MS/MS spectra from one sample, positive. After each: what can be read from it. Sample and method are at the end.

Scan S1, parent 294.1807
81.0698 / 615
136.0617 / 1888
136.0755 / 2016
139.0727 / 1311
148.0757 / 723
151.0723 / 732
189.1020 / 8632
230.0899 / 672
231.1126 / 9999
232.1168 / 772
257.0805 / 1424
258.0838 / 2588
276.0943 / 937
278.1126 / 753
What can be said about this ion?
Likely formula C15H20N2O3 ([M+NH4]+, ion C15H24N3O3+). Estimated probability 0.77. Retention 1.4 min.
Annotated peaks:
  m/z 81.0698 C6H9+
  m/z 136.0755 C8H10NO+
  m/z 148.0757 C9H10NO+
  m/z 189.1020 C11H13N2O+
  m/z 231.1126 C13H15N2O2+ (loss of C2H9NO)

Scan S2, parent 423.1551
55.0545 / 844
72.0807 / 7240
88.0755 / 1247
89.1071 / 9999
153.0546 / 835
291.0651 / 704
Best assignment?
By mass alone: 153.0546 C8H9O3+, 89.1071 C4H13N2+, 88.0755 C4H10NO+, 72.0807 C4H10N+, 55.0545 C4H7+. Formula candidates: C23H23N2O6+, score 0.21. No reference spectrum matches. Retention 1.7 min.

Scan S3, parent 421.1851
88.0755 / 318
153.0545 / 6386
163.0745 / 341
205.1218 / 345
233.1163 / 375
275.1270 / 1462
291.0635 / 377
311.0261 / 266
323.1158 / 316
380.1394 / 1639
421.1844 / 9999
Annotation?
Likely formula C22H28O8 ([M+H]+, ion C22H29O8+). Estimated probability 0.84. Retention 1.9 min.
Annotated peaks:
  m/z 153.0545 C8H9O3+
  m/z 163.0745 C10H11O2+
  m/z 205.1218 C13H17O2+
  m/z 233.1163 C14H17O3+
  m/z 275.1270 C16H19O4+
  m/z 421.1844 C22H29O8+ (precursor)
Ranked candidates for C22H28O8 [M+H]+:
  Emerone A, Cc1oc(=O)c2c(c1C)OC1(C)C(O)C(=O)C3(O)C(C)(C)C(=O)CC3(O)C(C)C1C2 (0.08)
  Aspertetranone C, Cc1oc(=O)c2c(c1C)OC1(C)C(C2)C(C)C2(O)CC(=O)C(C)(C)C(=O)C2(O)C1O (0.08)
  something else (0.84)

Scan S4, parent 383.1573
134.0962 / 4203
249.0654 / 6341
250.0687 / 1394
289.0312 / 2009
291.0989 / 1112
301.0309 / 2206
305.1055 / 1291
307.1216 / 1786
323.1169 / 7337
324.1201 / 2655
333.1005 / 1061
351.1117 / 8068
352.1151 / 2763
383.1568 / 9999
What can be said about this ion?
By mass alone: 134.0962 C9H12N+. No formula scored well. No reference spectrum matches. Retention 1.9 min.

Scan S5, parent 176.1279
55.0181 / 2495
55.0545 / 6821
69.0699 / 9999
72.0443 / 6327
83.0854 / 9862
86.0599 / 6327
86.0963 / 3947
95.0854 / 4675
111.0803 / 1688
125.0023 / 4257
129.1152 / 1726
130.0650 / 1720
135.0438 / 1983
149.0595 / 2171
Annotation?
Likely formula C8H17NO3 ([M+H]+, ion C8H18NO3+). Estimated probability 0.80. Retention 2.4 min.
Annotated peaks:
  m/z 55.0181 C3H3O+
  m/z 55.0545 C4H7+
  m/z 69.0699 C5H9+
  m/z 72.0443 C3H6NO+
  m/z 83.0854 C6H11+ (loss of C2H7NO3)
  m/z 86.0599 C4H8NO+ (loss of C4H10O2)
  m/z 86.0963 C5H12N+ (loss of C3H6O3)
  m/z 95.0854 C7H11+ (loss of CH7NO3)
  m/z 111.0803 C7H11O+ (loss of CH7NO2)

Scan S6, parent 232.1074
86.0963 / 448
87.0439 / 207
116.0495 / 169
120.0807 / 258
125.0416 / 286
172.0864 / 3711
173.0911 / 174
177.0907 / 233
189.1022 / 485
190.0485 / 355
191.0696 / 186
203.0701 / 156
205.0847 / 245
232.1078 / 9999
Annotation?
Likely formula C12H13N3O2 ([M+H]+, ion C12H14N3O2+). Estimated probability 0.83. Retention 2.5 min.
Annotated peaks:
  m/z 87.0439 C4H7O2+
  m/z 116.0495 C8H6N+
  m/z 120.0807 C8H10N+
  m/z 172.0864 C10H10N3+ (loss of C2H4O2)
  m/z 177.0907 C11H13O2+ (loss of CHN3)
  m/z 189.1022 C11H13N2O+ (loss of HNCO)
  m/z 232.1078 C12H14N3O2+ (precursor)

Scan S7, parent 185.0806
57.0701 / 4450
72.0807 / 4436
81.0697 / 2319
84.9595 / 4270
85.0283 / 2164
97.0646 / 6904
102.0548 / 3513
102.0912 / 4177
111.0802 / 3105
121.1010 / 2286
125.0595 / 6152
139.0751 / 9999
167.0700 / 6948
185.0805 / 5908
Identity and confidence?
Likely formula C9H12O4 ([M+H]+, ion C9H13O4+). Estimated probability 0.74. Retention 2.5 min.
Annotated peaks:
  m/z 57.0701 C4H9+
  m/z 81.0697 C6H9+
  m/z 85.0283 C4H5O2+
  m/z 97.0646 C6H9O+ (loss of C3H4O3)
  m/z 111.0802 C7H11O+ (loss of C2H2O3)
  m/z 125.0595 C7H9O2+ (loss of C2H4O2)
  m/z 139.0751 C8H11O2+ (loss of CH2O2)
  m/z 167.0700 C9H11O3+ (loss of H2O)
  m/z 185.0805 C9H13O4+ (precursor)

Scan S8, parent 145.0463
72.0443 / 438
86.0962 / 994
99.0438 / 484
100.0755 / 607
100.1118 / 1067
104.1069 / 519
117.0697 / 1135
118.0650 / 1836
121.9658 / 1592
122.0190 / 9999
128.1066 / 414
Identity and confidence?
No formula scored well. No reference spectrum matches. Retention 2.7 min.

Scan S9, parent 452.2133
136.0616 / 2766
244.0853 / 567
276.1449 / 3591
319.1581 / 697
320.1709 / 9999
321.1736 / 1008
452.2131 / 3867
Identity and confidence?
Losses from the precursor: C5H8O4 to 320.1709. By mass alone: 136.0616 C5H6N5+. No formula scored well. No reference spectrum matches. Retention 2.8 min.

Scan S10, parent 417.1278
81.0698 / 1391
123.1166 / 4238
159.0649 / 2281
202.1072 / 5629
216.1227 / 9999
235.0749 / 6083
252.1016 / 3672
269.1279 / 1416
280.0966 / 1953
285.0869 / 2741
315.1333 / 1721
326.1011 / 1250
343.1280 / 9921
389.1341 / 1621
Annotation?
The ion is C20H21N2O8+. Likely class: Carboxylic acids and derivatives. Estimated probability 0.93. Retention 2.9 min.
Annotated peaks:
  m/z 81.0698 C6H9+
  m/z 123.1166 C9H15+
  m/z 159.0649 C7H11O4+
  m/z 235.0749 C16H11O2+
  m/z 252.1016 C16H14NO2+
  m/z 269.1279 C16H17N2O2+
  m/z 280.0966 C17H14NO3+
  m/z 285.0869 C15H13N2O4+
  m/z 315.1333 C17H19N2O4+
  m/z 326.1011 C18H16NO5+ (loss of C2H5NO3)
  m/z 343.1280 C18H19N2O5+ (loss of C2H2O3)
  m/z 389.1341 C19H21N2O7+ (loss of CO)

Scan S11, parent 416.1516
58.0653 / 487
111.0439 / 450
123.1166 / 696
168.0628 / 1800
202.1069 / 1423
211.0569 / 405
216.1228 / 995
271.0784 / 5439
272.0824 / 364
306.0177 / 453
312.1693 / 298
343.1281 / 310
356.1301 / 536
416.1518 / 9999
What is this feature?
Best ion formula, uncertain: C16H27NNaO10+. Estimated probability 0.63. Retention 3.0 min.
Annotated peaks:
  m/z 58.0653 C3H8N+
  m/z 111.0439 C6H7O2+
  m/z 123.1166 C9H15+
  m/z 168.0628 C6H11NNaO3+
  m/z 202.1069 C9H16NO4+
  m/z 211.0569 C8H12NaO5+
  m/z 216.1228 C10H18NO4+
  m/z 271.0784 C10H16NaO7+
  m/z 356.1301 C14H23NNaO8+ (loss of C2H4O2)
  m/z 416.1518 C16H27NNaO10+ (precursor)

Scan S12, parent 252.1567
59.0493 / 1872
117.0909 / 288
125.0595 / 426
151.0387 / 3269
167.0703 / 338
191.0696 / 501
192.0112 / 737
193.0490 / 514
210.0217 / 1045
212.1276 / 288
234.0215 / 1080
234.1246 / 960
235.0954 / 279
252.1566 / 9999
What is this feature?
Best ion formula, uncertain: C12H23NNaO3+. This scan alone may not settle the call. Retention 3.2 min.

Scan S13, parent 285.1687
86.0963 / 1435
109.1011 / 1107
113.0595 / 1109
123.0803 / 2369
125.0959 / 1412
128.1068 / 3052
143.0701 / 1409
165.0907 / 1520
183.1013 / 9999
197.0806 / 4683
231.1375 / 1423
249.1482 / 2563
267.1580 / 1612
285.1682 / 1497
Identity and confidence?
Losses from the precursor: H2O to 267.1580, 2 H2O to 249.1482, 3 H2O to 231.1375. By mass alone: 143.0701 C7H11O3+, 128.1068 C7H14NO+, 125.0959 C8H13O+, 123.0803 C8H11O+, 113.0595 C6H9O2+, 109.1011 C8H13+, 86.0963 C5H12N+. No formula scored well. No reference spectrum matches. Retention 3.4 min.

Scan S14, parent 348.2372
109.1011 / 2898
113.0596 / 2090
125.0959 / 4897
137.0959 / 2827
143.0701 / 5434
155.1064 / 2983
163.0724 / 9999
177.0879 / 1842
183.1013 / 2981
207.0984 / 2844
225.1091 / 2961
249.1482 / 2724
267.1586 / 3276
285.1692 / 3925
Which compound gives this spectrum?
Likely formula C17H30O6 ([M+NH4]+, ion C17H34NO6+). Estimated probability 0.95. Retention 3.4 min.
Annotated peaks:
  m/z 109.1011 C8H13+
  m/z 113.0596 C6H9O2+
  m/z 125.0959 C8H13O+
  m/z 137.0959 C9H13O+
  m/z 143.0701 C7H11O3+
  m/z 155.1064 C9H15O2+
  m/z 183.1013 C10H15O3+
  m/z 249.1482 C15H21O3+ (loss of C2H13NO3)
  m/z 267.1586 C15H23O4+ (loss of C2H11NO2)
  m/z 285.1692 C15H25O5+ (loss of C2H9NO)

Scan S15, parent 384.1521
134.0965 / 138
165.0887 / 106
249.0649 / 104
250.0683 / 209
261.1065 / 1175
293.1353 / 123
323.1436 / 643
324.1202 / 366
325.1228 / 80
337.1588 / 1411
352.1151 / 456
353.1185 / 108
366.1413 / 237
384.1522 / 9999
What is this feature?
Losses from the precursor: H2O to 366.1413. Formula candidates: C18H21F3N3O3+, score 0.66. The first would be C18H20F3N3O3 as [M+H]+. Under C18H21F3N3O3+: fragment formulas: 366.1413 C18H19F3N3O2+, 324.1202 C17H17F3NO2+, 250.0683 C10H11F3NO3+, 165.0887 C8H12F3+. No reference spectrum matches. Retention 3.5 min.

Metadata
Source: Alternaria
Mass spectrometer: Q Exactive
Study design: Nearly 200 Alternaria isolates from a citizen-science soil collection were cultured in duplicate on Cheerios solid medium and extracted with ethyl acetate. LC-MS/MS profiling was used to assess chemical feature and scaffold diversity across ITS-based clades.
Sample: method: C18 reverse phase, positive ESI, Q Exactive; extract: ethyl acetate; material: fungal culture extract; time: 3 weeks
Study: Chemical and Genetic Fungal Diversity
